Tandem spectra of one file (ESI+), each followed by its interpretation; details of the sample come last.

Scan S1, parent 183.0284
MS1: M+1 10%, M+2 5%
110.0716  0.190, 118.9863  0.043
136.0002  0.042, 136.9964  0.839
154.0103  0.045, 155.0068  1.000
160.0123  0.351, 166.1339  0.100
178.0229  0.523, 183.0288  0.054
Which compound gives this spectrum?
No confident formula. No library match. Elutes at 561 s. Collision energy 35.

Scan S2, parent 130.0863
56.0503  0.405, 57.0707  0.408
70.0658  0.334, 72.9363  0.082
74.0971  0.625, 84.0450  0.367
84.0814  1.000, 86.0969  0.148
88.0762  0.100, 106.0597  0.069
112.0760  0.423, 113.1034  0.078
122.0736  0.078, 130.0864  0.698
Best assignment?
Ion C6H12NO2+, likely [M+H]+ of C6H11NO2; structure open. A better scan would help confirm this. The spectrum may be mixed. Elutes at 561 s. Collision energy 35.
Peaks: 56.0503 C3H6N+ loss of C3H6O2; 57.0707 C4H9+ loss of C2H3NO2; 70.0658 C4H8N+ loss of C2H4O2; 74.0971 C4H12N+ loss of C2O2; 84.0450 C4H6NO+ loss of C2H6O; 84.0814 C5H10N+ loss of CH2O2; 86.0969 C5H12N+ loss of CO2; 88.0762 C4H10NO+ loss of C2H2O; 112.0760 C6H10NO+ loss of H2O; 130.0864 C6H12NO2+ (precursor)

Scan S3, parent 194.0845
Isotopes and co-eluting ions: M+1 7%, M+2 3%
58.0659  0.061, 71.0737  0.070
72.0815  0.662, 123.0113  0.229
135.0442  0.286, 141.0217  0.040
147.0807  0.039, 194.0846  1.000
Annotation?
Best ion formula, uncertain: C7H16NO3S+. Elutes at 565 s. Collision energy 35.
Peaks: 58.0659 C3H8N+; 72.0815 C4H10N+; 123.0113 C3H7O3S+ loss of C4H9N; 194.0846 C7H16NO3S+ (precursor)

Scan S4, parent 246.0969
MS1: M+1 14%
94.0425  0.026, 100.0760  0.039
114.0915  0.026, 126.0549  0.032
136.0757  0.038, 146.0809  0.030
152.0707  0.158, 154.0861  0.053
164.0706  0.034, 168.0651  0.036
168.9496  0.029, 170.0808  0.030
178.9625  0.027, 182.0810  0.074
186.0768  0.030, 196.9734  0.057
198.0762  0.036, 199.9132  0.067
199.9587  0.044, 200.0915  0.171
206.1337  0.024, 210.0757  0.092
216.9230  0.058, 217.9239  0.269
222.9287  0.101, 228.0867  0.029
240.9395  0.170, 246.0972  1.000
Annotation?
Ion C10H16NO6+, likely [M+H]+ of C10H15NO6; structure open. Elutes at 565 s. Collision energy 35.
Peaks: 100.0760 C5H10NO+; 114.0915 C6H12NO+; 126.0549 C6H8NO2+; 136.0757 C8H10NO+; 146.0809 C6H12NO3+; 152.0707 C8H10NO2+ loss of C2H6O4; 154.0861 C8H12NO2+ loss of C2H4O4; 164.0706 C9H10NO2+ loss of CH6O4; 168.0651 C8H10NO3+ loss of C2H6O3; 170.0808 C8H12NO3+ loss of C2H4O3; 182.0810 C9H12NO3+ loss of CH2O2 + H2O; 186.0768 C8H12NO4+ loss of C2H4O2; 198.0762 C9H12NO4+ loss of CH4O2; 200.0915 C9H14NO4+ loss of CH2O2; 210.0757 C10H12NO4+ loss of 2 H2O; 228.0867 C10H14NO5+ loss of H2O; 246.0972 C10H16NO6+ (precursor)
Ranked candidates for C10H15NO6 [M+H]+: Mycosporine glycine, COC1=C(NCC(=O)O)CC(O)(CO)CC1=O, p=30%; other, p=70%

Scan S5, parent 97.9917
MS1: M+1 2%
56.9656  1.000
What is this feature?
Likely inorganic or metal-containing ion. Elutes at 566 s. Collision energy 35.

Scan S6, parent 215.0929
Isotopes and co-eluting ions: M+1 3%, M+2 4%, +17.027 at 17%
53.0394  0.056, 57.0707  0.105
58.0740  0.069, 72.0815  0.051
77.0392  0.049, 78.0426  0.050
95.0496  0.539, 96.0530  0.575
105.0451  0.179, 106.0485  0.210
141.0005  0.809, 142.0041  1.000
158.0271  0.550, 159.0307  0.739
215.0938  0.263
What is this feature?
Precursor loses C4H8 to 159.0307. Small ions: 105.0451 C6H5N2+, 95.0496 C6H7O+. No confident formula. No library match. Elutes at 567 s. Collision energy 35.

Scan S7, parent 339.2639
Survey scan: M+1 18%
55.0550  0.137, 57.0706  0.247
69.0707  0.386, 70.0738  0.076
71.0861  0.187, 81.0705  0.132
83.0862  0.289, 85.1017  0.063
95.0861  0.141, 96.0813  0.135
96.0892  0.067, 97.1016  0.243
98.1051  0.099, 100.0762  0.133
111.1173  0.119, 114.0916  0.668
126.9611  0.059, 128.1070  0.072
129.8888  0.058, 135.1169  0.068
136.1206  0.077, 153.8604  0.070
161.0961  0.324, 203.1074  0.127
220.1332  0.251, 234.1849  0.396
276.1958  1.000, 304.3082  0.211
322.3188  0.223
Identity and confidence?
Small ions: 161.0961 C11H13O+, 135.1169 C10H15+, 128.1070 C7H14NO+, 114.0916 C6H12NO+, 111.1173 C8H15+, 100.0762 C5H10NO+, 97.1016 C7H13+, 96.0813 C6H10N+, 95.0861 C7H11+, 85.1017 C6H13+, 83.0862 C6H11+, 81.0705 C6H9+, 71.0861 C5H11+. No confident formula. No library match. Elutes at 571 s. Collision energy 35.

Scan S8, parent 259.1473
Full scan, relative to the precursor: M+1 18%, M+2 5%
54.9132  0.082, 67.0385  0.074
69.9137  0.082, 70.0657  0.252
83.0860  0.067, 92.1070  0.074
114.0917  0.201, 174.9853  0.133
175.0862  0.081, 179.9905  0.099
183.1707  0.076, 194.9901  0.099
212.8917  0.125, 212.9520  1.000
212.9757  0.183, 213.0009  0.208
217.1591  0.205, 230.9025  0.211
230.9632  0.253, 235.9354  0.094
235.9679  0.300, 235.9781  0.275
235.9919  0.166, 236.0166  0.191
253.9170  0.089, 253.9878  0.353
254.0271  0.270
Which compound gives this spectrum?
Small ions: 114.0917 C6H12NO+, 83.0860 C6H11+, 70.0657 C4H8N+. Commonly read as 70.0657 (proline immonium), though other structures fit. No confident formula. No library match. Elutes at 572 s. Collision energy 35.

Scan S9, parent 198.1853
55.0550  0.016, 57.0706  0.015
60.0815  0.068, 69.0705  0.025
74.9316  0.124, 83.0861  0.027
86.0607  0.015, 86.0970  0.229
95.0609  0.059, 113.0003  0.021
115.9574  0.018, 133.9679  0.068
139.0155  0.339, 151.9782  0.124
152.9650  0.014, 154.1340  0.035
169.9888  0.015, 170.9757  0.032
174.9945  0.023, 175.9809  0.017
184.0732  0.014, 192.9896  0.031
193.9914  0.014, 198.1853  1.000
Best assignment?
Best ion formula, uncertain: C12H24NO+. The spectrum may be mixed. Elutes at 572 s. Collision energy 35.

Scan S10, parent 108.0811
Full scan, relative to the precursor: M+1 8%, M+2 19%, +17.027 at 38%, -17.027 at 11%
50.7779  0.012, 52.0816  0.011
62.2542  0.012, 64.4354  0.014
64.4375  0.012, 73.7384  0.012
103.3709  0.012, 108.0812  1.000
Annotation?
Best ion formula, uncertain: C7H10N+. Possibly formed in the source. Elutes at 574 s. Collision energy 35.

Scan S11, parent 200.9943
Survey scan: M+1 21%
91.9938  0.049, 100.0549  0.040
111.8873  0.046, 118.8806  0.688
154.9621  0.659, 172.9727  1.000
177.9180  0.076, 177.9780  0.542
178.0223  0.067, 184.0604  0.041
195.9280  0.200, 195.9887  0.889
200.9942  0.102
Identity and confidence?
Likely inorganic or metal-containing ion. Elutes at 575 s. Collision energy 35.

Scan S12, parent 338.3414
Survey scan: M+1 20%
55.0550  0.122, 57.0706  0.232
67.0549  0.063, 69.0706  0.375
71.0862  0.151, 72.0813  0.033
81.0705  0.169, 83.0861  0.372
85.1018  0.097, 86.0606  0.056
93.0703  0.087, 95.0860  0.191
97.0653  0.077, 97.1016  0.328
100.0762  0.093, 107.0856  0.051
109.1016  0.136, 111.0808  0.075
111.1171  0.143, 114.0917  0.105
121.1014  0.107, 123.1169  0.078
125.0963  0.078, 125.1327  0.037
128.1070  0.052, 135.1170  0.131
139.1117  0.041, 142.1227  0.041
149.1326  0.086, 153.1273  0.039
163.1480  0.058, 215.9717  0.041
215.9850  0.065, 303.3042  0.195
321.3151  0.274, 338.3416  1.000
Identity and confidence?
Ion C22H44NO+, likely [M+H]+ of C22H43NO; structure open. Elutes at 576 s. Collision energy 35.
Peaks: 55.0550 C4H7+; 57.0706 C4H9+; 67.0549 C5H7+; 69.0706 C5H9+; 71.0862 C5H11+; 72.0813 C4H10N+; 81.0705 C6H9+; 83.0861 C6H11+; 85.1018 C6H13+; 86.0606 C4H8NO+; 93.0703 C7H9+; 95.0860 C7H11+; 97.0653 C6H9O+; 97.1016 C7H13+; 100.0762 C5H10NO+; 107.0856 C8H11+; 109.1016 C8H13+; 111.0808 C7H11O+; 111.1171 C8H15+; 114.0917 C6H12NO+; 121.1014 C9H13+; 123.1169 C9H15+; 125.0963 C8H13O+; 125.1327 C9H17+; 128.1070 C7H14NO+; 135.1170 C10H15+; 139.1117 C9H15O+; 142.1227 C8H16NO+; 149.1326 C11H17+; 153.1273 C10H17O+; 163.1480 C12H19+; 321.3151 C22H41O+ loss of NH3; 338.3416 C22H44NO+ (precursor)

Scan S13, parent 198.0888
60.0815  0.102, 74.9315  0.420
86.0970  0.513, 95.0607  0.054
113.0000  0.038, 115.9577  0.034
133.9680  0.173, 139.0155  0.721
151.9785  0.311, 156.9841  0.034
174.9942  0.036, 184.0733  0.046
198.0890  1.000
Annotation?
Composition C6H17NO4P+; not identified further. The spectrum may be mixed. Elutes at 578 s. Collision energy 35.
Peaks: 60.0815 C3H10N+; 86.0970 C5H12N+; 113.0000 CH6O4P+ loss of C5H11N; 139.0155 C3H8O4P+ loss of C3H9N; 184.0733 C5H15NO4P+ loss of CH2; 198.0890 C6H17NO4P+ (precursor)
Ranked candidates for C6H16NO4P [M+H]+: 2-[hydroxy(methoxy)phosphoryl]oxyethyl-trimethylazanium, COP(=O)([O-])OCC[N+](C)(C)C, p=24%; other, p=76%

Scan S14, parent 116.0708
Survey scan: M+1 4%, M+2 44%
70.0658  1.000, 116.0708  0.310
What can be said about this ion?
Composition C5H10NO2+; not identified further. A better scan would help confirm this. Elutes at 581 s. Collision energy 35.
Peaks: 70.0658 C4H8N+ loss of CH2O2; 116.0708 C5H10NO2+ (precursor)
Ranked candidates for C5H9NO2 [M+H]+: Proline, O=C(O)C1CCCN1, p=32%; Allylglycine, C=CCC(N)C(=O)O, p=3%; other, p=65%

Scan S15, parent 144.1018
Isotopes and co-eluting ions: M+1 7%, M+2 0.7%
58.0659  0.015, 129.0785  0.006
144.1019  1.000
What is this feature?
Composition C7H14NO2+; not identified further. A better scan would help confirm this. Elutes at 581 s. Collision energy 35.
Peaks: 58.0659 C3H8N+ loss of C4H6O2; 144.1019 C7H14NO2+ (precursor)

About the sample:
Instrument: Q Exactive
Sample: latitude and longitude as deposited: 48.15 N, 123.01 W; material: marine particulate matter on filter; method: HILIC positive mode DDA; treatment: unamended control (no labelled homarine); setting: Puget Sound seawater, 8 m depth, summer; time: 0 hours
Title: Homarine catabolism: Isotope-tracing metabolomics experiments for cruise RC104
